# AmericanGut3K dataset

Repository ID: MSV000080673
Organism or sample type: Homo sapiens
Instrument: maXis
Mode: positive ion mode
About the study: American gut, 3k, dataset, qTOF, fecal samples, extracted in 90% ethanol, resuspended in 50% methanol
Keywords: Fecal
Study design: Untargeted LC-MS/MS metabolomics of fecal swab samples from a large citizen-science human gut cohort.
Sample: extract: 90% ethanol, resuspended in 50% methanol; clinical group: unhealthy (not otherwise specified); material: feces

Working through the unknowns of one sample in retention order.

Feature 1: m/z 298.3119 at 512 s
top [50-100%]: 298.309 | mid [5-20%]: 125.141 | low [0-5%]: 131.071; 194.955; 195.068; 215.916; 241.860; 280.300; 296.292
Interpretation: Best ion formula, uncertain: C19H40NO+. A better scan would help confirm this.

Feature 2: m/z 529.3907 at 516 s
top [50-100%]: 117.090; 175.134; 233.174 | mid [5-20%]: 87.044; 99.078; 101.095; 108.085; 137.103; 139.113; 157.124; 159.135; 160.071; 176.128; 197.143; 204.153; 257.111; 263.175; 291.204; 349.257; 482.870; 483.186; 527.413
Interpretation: Best ion formula, uncertain: C33H53O5+. A better scan would help confirm this. Confidence 0.81.
Annotated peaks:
233.174 C12H25O4+
175.134 C9H19O3+
117.090 C6H13O2+
101.095 C6H13O+
87.044 C4H7O2+

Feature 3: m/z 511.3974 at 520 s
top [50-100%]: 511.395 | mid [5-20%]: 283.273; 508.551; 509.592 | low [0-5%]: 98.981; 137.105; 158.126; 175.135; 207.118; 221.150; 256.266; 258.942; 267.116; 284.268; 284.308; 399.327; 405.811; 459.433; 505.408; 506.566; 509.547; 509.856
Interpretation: Best ion formula, uncertain: C28H56NaO6+. A better scan would help confirm this.

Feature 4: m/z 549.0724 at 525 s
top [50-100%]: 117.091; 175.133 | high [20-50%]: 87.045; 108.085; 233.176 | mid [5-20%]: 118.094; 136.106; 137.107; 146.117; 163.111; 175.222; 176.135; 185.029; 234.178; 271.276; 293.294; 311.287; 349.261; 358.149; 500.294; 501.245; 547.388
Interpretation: Low-mass fragments fit 137.107 C8H13N2+. Formula: undetermined. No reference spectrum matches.

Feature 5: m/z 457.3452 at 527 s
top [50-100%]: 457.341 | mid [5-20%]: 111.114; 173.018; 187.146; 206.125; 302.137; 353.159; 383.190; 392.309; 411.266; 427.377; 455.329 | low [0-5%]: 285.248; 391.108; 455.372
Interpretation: Best ion formula, uncertain: C28H45N2O3+. A better scan would help confirm this.

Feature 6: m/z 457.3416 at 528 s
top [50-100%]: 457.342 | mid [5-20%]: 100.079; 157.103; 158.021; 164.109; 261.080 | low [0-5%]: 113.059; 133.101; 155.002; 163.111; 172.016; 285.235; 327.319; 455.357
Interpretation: Best ion formula, uncertain: C28H45N2O3+. A better scan would help confirm this.

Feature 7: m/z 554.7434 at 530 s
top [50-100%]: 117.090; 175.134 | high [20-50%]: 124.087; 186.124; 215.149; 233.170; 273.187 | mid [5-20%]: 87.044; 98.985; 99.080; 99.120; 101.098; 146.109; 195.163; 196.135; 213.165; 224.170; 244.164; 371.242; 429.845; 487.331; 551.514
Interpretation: Low-mass fragments fit 87.044 C4H7O2+. Formula: undetermined. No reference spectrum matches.

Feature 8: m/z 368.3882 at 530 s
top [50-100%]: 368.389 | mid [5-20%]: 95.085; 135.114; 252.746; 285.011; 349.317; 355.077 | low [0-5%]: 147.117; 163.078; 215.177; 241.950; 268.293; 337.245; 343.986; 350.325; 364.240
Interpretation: The ion is C24H50NO+. A better scan would help confirm this.

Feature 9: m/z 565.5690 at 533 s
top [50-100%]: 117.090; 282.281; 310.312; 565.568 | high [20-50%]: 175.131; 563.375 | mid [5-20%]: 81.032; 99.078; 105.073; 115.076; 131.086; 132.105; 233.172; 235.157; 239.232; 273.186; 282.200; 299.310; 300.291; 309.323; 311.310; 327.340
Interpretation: Best ion formula, uncertain: C36H73N2O2+. A better scan would help confirm this.

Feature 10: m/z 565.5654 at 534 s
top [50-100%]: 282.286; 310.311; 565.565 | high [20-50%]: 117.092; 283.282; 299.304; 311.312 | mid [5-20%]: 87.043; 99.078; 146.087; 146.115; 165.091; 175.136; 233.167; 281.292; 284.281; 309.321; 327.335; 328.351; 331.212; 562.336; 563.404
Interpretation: Best ion formula, uncertain: C36H73N2O2+.

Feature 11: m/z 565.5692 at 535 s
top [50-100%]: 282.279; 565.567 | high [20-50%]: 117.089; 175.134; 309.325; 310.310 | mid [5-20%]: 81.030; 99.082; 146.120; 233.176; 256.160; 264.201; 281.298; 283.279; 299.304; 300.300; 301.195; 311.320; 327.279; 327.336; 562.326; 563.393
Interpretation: Best ion formula, uncertain: C36H73N2O2+. A better scan would help confirm this.

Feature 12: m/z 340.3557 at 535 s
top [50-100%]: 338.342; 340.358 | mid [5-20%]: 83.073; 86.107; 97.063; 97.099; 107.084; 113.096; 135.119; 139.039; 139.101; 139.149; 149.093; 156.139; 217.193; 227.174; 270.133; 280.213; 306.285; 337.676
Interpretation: Best ion formula, uncertain: C22H46NO+. A better scan would help confirm this.

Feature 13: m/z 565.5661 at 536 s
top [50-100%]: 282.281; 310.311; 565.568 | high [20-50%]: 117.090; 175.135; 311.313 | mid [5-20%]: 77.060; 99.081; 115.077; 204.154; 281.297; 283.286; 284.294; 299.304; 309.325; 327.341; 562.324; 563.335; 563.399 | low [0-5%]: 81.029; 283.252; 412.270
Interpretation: Best ion formula, uncertain: C36H73N2O2+.

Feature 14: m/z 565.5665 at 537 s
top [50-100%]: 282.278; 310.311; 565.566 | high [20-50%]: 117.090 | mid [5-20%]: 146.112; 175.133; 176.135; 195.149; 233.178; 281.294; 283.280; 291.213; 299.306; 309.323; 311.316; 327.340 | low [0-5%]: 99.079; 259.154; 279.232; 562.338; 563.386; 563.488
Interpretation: [M+H]+ of C36H72N2O2; probably N-[2-(hexadecanoylamino)ethyl]octadecanamide, CCCCCCCCCCCCCCCCCC(=O)NCCNC(=O)CCCCCCCCCCCCCCC or a near isomer. Likely class: Fatty Acyls. Confidence 0.76.
Annotated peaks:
565.566 C36H73N2O2+ precursor
310.311 C20H40NO+
299.306 C18H39N2O+
282.278 C18H36NO+
281.294 C18H37N2+
279.232 C18H31O2+
195.149 C11H19N2O+
117.090 C6H13O2+
Candidates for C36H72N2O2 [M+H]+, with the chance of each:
N-[2-(hexadecanoylamino)ethyl]octadecanamide, CCCCCCCCCCCCCCCCCC(=O)NCCNC(=O)CCCCCCCCCCCCCCC (0.76)
not listed (0.24)

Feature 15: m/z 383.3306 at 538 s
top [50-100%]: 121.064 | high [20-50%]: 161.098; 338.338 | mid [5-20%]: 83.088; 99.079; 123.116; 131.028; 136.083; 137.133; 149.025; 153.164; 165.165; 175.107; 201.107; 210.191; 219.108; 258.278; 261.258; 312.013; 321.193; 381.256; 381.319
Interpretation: C27H43O+; most likely C27H42O as [M+H]+. No structure assigned. Confidence 0.78.
Annotated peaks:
261.258 C19H33+ loss of C8H10O
153.164 C11H21+
137.133 C10H17+
123.116 C9H15+
121.064 C8H9O+
Candidates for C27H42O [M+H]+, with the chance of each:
CC(C)CCCC(C)C1CCC2C3CCC4=CC(=O)C=CC4(C)C3CCC12C (0.07)
CC(C)CCCC(C)C1CCC2C3CCC4=CC=CC(=O)C4(C)C3CCC12C (0.04)
CCCCCCC1CCC(C2CC=C(CCc3ccc(OC)cc3)CC2)CC1 (0.03)
not listed (0.86)
